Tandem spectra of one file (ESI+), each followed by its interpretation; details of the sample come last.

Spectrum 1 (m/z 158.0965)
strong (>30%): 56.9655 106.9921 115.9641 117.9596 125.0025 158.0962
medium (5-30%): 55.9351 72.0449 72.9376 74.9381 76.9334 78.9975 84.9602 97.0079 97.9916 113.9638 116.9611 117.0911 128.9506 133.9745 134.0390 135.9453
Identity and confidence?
No confident formula. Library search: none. Observed at 33.6 min.

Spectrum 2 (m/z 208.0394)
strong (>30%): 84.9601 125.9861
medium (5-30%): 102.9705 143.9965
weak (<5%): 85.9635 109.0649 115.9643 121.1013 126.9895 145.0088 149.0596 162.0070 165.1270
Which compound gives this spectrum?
Reads as calcium adduct ion (CaC7H10N3O2+). Observed at 33.6 min.

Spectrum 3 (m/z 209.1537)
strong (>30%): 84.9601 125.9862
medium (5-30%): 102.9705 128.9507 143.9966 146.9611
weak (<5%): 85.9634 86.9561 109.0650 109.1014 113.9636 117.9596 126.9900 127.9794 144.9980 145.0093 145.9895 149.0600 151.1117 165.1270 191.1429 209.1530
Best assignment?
Ion formula probably C13H21O2+. The call may need more than this one scan. Much of the strong signal is not assigned to this ion. Observed at 33.5 min.

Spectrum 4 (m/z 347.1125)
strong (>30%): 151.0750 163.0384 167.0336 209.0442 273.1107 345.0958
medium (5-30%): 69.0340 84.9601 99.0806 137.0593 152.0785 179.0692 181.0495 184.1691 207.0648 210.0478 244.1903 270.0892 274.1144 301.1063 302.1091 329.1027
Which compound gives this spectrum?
[M+H]+ of C18H18O7; a weak lead is COc1cc(O)c2c(c1)OC(c1ccc(OC)c(OC)c1)C(O)C2=O or something close to it. Class: Flavonoids. Observed at 33.5 min.
Annotated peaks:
  329.1027: C18H17O6+ (loss of H2O)
  270.0892: C16H14O4+•
  209.0442: C10H9O5+
  207.0648: C11H11O4+
  181.0495: C9H9O4+
  167.0336: C8H7O4+
  163.0384: C9H7O3+
  151.0750: C9H11O2+
  137.0593: C8H9O2+
  99.0806: C6H11O+
  69.0340: C4H5O+
Chance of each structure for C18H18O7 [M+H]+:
  COc1cc(O)c2c(c1)OC(c1ccc(OC)c(OC)c1)C(O)C2=O, p=15%
  something else, p=85%

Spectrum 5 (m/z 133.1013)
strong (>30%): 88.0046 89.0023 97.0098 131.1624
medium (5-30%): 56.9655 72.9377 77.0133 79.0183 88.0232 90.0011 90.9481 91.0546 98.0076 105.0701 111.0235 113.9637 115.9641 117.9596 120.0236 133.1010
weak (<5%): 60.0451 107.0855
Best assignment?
Ion formula probably C10H13+. May be an in-source fragment. Much of the strong signal is not assigned to this ion. Observed at 33.6 min.

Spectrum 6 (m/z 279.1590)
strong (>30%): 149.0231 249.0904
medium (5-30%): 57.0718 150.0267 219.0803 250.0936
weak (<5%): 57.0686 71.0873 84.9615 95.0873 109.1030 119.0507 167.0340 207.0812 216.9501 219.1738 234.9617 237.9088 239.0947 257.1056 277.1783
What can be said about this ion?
C16H23O4+; most likely C16H22O4 as [M+H]+. No structure assigned. Much of the strong signal is not assigned to this ion. Observed at 33.5 min.

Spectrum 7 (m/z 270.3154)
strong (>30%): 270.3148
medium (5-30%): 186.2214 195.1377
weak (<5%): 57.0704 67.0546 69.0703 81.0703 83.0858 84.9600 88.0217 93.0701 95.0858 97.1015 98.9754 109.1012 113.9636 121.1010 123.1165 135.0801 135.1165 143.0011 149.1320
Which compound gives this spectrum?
The ion is C18H40N+. Observed at 33.5 min.

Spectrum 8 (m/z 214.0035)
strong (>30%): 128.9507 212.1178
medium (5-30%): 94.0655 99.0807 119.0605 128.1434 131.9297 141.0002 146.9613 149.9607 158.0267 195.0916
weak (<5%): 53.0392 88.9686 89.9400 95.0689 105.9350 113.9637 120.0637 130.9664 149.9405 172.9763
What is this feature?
No confident formula. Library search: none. Observed at 33.5 min.

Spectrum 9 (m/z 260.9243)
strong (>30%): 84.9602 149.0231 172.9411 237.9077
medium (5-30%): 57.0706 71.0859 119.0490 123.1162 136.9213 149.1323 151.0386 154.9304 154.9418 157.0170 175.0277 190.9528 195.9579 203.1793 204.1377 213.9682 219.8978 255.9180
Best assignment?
Likely inorganic or metal-containing ion. This scan alone may not settle the call. Observed at 33.5 min.

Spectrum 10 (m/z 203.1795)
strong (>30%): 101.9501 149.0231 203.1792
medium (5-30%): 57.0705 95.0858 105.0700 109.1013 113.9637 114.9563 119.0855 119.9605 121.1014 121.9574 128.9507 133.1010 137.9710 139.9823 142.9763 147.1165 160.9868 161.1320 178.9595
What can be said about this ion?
Ion formula probably C15H23+. Much of the strong signal is not assigned to this ion. Observed at 33.6 min.

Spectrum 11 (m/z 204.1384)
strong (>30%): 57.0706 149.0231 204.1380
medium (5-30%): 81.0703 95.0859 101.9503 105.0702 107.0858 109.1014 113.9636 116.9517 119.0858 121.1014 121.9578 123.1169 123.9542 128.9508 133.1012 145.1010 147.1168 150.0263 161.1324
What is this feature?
Ion formula probably C13H18NO+. Observed at 33.5 min.

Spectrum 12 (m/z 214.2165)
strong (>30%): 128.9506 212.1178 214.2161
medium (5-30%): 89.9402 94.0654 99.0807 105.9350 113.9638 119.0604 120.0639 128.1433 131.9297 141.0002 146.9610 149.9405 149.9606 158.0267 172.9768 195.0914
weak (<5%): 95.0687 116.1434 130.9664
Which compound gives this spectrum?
Ion formula probably C13H28NO+. Much of the strong signal is not assigned to this ion. Observed at 33.5 min.

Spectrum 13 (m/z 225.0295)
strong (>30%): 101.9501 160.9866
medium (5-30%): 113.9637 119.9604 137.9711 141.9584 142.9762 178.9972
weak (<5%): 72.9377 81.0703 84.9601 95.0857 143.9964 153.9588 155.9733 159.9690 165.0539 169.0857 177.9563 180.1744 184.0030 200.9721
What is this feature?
Likely inorganic or metal-containing ion. Observed at 33.5 min.

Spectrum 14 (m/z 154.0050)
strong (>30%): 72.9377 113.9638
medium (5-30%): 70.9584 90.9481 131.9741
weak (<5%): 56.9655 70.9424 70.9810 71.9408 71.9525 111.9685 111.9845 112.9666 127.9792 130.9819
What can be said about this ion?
Likely inorganic or metal-containing ion. Observed at 33.5 min.

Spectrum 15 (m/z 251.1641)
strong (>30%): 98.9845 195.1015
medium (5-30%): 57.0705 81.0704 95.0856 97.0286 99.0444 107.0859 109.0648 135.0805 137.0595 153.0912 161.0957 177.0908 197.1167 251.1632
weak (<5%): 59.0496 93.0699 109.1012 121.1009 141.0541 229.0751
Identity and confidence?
C15H23O3+; most likely C15H22O3 as [M+H]+. No structure assigned. Much of the strong signal is not assigned to this ion. Observed at 33.6 min.

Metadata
Organism or sample type: Nelumbo nucifera
Mass spectrometer: Q Exactive
Study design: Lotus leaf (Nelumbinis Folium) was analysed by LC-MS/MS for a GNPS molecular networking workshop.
Sample: method: Q Exactive; material: leaf
Dataset: Workshop molecular network
